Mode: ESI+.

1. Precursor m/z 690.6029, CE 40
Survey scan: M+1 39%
strong (>30%): 342.3090 102.1281 81.0704 [C6H9+] 67.0549 [C5H7+]
medium (5-30%): 388.2920 341.3044 [C21H41O3+] 95.0860 [C7H11+] 93.0704 [C7H9+] 91.0547 [C7H7+] 57.0707 [C4H9+]
Best ion formula, uncertain: C43H80NO5+. Retention 810 s.

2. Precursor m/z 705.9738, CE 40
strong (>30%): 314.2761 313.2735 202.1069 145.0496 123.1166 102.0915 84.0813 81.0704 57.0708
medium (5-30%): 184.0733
Fragments with one fitting formula: 123.1166 C9H15+, 84.0813 C5H10N+, 81.0704 C6H9+, 57.0708 C4H9+. Possible markers: 84.0813 (lysine or pipecolate immonium). No confident formula. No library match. The spectrum may be mixed. Retention 802 s.

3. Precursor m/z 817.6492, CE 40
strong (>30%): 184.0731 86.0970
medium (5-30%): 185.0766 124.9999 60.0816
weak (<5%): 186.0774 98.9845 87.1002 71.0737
[M+H]+ of PC 38:1, C46H90NO8P. What was isolated is the M+1 isotope of that ion. The spectrum may be mixed. Retention 806 s.

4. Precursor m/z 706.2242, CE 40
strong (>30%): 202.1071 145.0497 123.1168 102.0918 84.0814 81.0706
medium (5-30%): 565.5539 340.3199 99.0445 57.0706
Fragments with one fitting formula: 123.1168 C9H15+, 84.0814 C5H10N+, 81.0706 C6H9+, 57.0706 C4H9+. Possible markers: 84.0814 (lysine or pipecolate immonium). No confident formula. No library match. The spectrum may be mixed. Retention 802 s.

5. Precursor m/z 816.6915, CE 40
strong (>30%): 184.0730
medium (5-30%): 124.9998 [C2H6O4P+] 86.0969 [C5H12N+] 60.0816 [C3H10N+]
weak (<5%): 98.9845 71.0737
Tentatively the lipid SM 39:0;O2 (C44H91N2O6P, [M+CH3CN+H]+). This ion alone may not settle the call. The spectrum may be mixed. Retention 808 s.

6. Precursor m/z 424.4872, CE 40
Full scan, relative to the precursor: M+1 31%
strong (>30%): 424.4863 [C29H62N+ (precursor)]
medium (5-30%): 228.2683 [C15H34N+] 57.0707 [C4H9+]
weak (<5%): 239.1487 133.0859 102.1280 [C6H16N+] 89.0602 88.1125 [C5H14N+] 85.1016 [C6H13+] 71.0861 [C5H11+]
Best ion formula, uncertain: C29H62N+. The call may need more than this one scan. Retention 796 s.
Structure candidates, most likely first: N-methyl-N-tetradecyltetradecan-1-amine, CCCCCCCCCCCCCCN(C)CCCCCCCCCCCCCC as [M+H]+ 7% | butyl-didodecyl-methylazanium, CCCCCCCCCCCC[N+](C)(CCCC)CCCCCCCCCCCC as [M]+ 3% | something else 90%

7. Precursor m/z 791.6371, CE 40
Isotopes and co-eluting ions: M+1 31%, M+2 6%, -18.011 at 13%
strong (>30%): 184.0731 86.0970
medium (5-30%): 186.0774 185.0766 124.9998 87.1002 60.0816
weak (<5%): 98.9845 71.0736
Fragments with one fitting formula: 86.0970 C5H12N+, 60.0816 C3H10N+. No confident formula. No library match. Retention 806 s.

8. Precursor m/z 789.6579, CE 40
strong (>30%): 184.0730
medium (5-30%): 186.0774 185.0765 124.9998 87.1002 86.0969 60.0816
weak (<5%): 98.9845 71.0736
Fragments with one fitting formula: 86.0969 C5H12N+, 60.0816 C3H10N+. No confident formula. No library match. The spectrum may be mixed. Retention 808 s.

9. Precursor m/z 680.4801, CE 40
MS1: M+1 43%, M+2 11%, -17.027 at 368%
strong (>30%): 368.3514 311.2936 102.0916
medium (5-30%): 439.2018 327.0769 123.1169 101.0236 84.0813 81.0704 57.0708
The ion is C42H67NO4P+. This ion alone may not settle the call. Retention 806 s.

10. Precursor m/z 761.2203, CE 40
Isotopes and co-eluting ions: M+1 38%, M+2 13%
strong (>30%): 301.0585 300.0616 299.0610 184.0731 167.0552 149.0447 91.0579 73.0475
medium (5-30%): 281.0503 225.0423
No confident formula. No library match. Retention 803 s.

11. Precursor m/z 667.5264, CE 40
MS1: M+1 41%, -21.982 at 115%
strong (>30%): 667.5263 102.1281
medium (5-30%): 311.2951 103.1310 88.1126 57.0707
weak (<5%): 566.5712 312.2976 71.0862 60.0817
Best ion formula, uncertain: C41H72NaO5+. This ion alone may not settle the call. Retention 810 s.

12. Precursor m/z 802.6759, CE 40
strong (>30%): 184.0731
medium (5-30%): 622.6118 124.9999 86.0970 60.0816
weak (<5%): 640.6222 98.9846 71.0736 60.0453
Fragments with one fitting formula: 86.0970 C5H12N+, 60.0816 C3H10N+. No confident formula. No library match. The spectrum may be mixed. Retention 802 s.

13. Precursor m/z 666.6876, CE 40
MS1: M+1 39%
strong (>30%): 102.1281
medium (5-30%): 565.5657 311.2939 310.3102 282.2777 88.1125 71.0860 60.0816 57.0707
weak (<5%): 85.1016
Fragments with one fitting formula: 102.1281 C6H16N+, 88.1125 C5H14N+, 71.0860 C5H11+, 60.0816 C3H10N+, 57.0707 C4H9+. Formula candidates: C47H88N+ 0.30. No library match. Retention 798 s.

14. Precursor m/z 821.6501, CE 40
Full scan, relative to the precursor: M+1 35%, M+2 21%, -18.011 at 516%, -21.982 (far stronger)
strong (>30%): 821.6489 [C46H91N2NaO6P+ (precursor)] 762.5749 638.5850 184.0731 146.9818 [C2H5NaO4P+] 86.0970 [C5H12N+]
medium (5-30%): 185.0773 125.0000 81.0704 [C6H9+] 71.0737
The ion is C46H91N2NaO6P+. Class: Sphingolipids. Retention 796 s.

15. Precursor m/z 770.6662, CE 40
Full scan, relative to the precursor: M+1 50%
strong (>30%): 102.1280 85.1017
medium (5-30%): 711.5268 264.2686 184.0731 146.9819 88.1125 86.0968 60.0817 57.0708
Fragments with one fitting formula: 102.1280 C6H16N+, 88.1125 C5H14N+, 86.0968 C5H12N+, 85.1017 C6H13+, 60.0817 C3H10N+, 57.0708 C4H9+. No confident formula. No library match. Retention 798 s.

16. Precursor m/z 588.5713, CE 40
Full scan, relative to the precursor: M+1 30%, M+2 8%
strong (>30%): 262.2526 [C18H32N+] 88.1127 [C5H14N+]
medium (5-30%): 588.5654 456.8653 280.2623 264.2685 [C18H34N+] 250.2531 [C17H32N+] 102.1281 [C6H16N+] 82.0656 [C5H8N+] 81.0705 [C6H9+]
Tentatively the lipid Cer 39:2;O2 (C39H75NO3, [M+H-H2O]+). Retention 796 s.

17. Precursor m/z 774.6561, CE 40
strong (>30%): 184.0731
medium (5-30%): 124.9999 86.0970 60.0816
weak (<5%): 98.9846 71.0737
Tentatively the lipid SM 39:1;O2 (C44H89N2O6P, [M+H]+). What was isolated is the M+1 isotope of that ion. The spectrum may be mixed. Retention 805 s.

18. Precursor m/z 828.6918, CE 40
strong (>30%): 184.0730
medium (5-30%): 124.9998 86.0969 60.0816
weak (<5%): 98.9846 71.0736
Fragments with one fitting formula: 86.0969 C5H12N+, 60.0816 C3H10N+. No confident formula. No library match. The spectrum may be mixed. Retention 802 s.

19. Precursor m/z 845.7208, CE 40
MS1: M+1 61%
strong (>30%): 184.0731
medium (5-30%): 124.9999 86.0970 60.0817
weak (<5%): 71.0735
Fragments with one fitting formula: 86.0970 C5H12N+, 60.0817 C3H10N+. No confident formula. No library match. Retention 806 s.

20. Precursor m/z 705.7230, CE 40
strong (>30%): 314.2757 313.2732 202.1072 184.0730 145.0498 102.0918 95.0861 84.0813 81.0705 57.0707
Fragments with one fitting formula: 95.0861 C7H11+, 84.0813 C5H10N+, 81.0705 C6H9+, 57.0707 C4H9+. Possible markers: 84.0813 (lysine or pipecolate immonium). No confident formula. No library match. The spectrum may be mixed. Retention 803 s.

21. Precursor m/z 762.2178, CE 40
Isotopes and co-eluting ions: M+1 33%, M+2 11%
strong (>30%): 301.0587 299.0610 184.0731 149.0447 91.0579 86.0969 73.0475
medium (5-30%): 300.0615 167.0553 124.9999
Fragments with one fitting formula: 86.0969 C5H12N+. No confident formula. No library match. Retention 804 s.

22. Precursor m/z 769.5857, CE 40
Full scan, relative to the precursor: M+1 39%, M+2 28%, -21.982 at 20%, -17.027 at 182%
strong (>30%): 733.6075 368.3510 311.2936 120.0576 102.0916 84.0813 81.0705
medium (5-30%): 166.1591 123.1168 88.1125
Fragments with one fitting formula: 166.1591 C11H20N+, 123.1168 C9H15+, 88.1125 C5H14N+, 84.0813 C5H10N+, 81.0705 C6H9+. Possible markers: 84.0813 (lysine or pipecolate immonium). No confident formula. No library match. Retention 802 s.

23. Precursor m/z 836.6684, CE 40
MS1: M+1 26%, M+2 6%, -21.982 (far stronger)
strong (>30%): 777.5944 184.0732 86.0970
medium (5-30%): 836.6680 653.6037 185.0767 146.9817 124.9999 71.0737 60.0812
Best ion formula, uncertain: C47H93N2NaO6P+. Class: Sphingolipids. What was isolated is the M+1 isotope of that ion. Retention 804 s.

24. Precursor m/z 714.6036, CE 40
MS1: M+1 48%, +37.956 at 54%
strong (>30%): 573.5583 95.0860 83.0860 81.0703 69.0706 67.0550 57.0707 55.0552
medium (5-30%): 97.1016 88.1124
Fragments with one fitting formula: 97.1016 C7H13+, 95.0860 C7H11+, 88.1124 C5H14N+, 83.0860 C6H11+, 81.0703 C6H9+, 69.0706 C5H9+, 67.0550 C5H7+, 57.0707 C4H9+, 55.0552 C4H7+. No confident formula. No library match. Retention 797 s.

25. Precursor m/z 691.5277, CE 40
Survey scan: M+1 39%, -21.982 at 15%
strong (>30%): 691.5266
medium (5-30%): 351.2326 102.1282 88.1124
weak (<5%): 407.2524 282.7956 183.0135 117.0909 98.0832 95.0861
Best ion formula, uncertain: C43H72NaO5+. This ion alone may not settle the call. Retention 798 s.

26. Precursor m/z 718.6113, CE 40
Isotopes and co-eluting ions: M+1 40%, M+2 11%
strong (>30%): 184.0732 [C5H15NO4P+]
medium (5-30%): 124.9999 [C2H6O4P+] 86.0970 [C5H12N+] 60.0817 [C3H10N+]
Best ion formula, uncertain: C41H85NO6P+. Retention 804 s.

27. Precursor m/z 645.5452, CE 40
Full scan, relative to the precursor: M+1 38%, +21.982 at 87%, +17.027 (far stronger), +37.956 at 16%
strong (>30%): 341.3044 [C21H41O3+] 287.2362 [C20H31O+] 269.2258 [C20H29+] 203.1790 [C15H23+] 91.0547 [C7H7+] 81.0704 [C6H9+] 67.0550 [C5H7+]
medium (5-30%): 119.0856 [C9H11+] 95.0860 [C7H11+] 57.0708 [C4H9+]
C41H73O5+; most likely C41H72O5 as [M+H]+. No structure assigned. Class: Glycerolipids. Retention 809 s.

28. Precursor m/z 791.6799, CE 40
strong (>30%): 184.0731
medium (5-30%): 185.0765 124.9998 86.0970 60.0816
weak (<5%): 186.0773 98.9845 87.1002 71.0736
Probably SM 40:0;O2, C45H93N2O6P, as [M+H]+. What was isolated is the M+2 isotope of that ion. The spectrum may be mixed. Retention 808 s.

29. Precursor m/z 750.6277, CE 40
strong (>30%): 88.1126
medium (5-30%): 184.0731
Tentatively the lipid PC O-34:0 (C42H86NO7P, [M+H]+). What was isolated is the M+2 isotope of that ion. The spectrum may be mixed. Retention 796 s.

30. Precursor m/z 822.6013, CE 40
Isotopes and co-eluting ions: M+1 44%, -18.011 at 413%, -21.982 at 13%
strong (>30%): 681.5800 184.0731 [C5H15NO4P+]
medium (5-30%): 125.0002 [C2H6O4P+] 95.0858 [C7H11+] 91.0547 [C7H7+] 86.0968 [C5H12N+] 81.0703 [C6H9+] 79.0548 [C6H7+] 67.0550 [C5H7+] 57.0707 [C4H9+]
Best ion formula, uncertain: C47H85NO8P+. Retention 800 s.

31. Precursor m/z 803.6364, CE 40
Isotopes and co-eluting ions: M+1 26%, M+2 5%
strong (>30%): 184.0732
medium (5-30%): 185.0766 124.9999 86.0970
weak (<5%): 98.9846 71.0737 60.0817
Probably PC 37:1, C45H88NO8P, as [M+H]+. What was isolated is the M+1 isotope of that ion. Retention 800 s.

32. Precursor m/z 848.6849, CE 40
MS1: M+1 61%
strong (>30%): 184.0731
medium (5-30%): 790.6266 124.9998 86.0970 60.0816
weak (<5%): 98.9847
Fragments with one fitting formula: 86.0970 C5H12N+, 60.0816 C3H10N+. No confident formula. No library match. Retention 808 s.

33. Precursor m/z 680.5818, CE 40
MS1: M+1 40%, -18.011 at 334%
strong (>30%): 680.5814 [C41H78NO6+ (precursor)] 368.3515 [C23H46NO2+] 311.2938 [C20H39O2+] 102.0917
medium (5-30%): 439.2017 327.0771 123.1170 [C9H15+] 84.0814 81.0705 [C6H9+] 57.0708 [C4H9+]
Best ion formula, uncertain: C41H78NO6+. The call may need more than this one scan. Retention 808 s.

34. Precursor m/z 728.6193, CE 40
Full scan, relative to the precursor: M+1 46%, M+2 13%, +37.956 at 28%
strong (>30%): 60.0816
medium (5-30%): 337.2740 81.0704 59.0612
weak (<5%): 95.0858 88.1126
Fragments with one fitting formula: 81.0704 C6H9+, 60.0816 C3H10N+, 59.0612 C2H7N2+. No confident formula. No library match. Retention 797 s.

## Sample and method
Organism or sample type: Mus musculus
MS platform: Thermo Q Exactive Plus Orbitrap
Study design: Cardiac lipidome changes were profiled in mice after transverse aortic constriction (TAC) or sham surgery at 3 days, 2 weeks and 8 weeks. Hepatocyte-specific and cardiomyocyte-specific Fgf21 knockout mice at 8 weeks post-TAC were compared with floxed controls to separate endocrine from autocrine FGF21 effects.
Sample metadata: genotype: Fgf21 floxed control (wild type); treatment: sham surgery (control); time: 3 days post-surgery; method: positive ion mode, reversed phase C18; material: heart
Data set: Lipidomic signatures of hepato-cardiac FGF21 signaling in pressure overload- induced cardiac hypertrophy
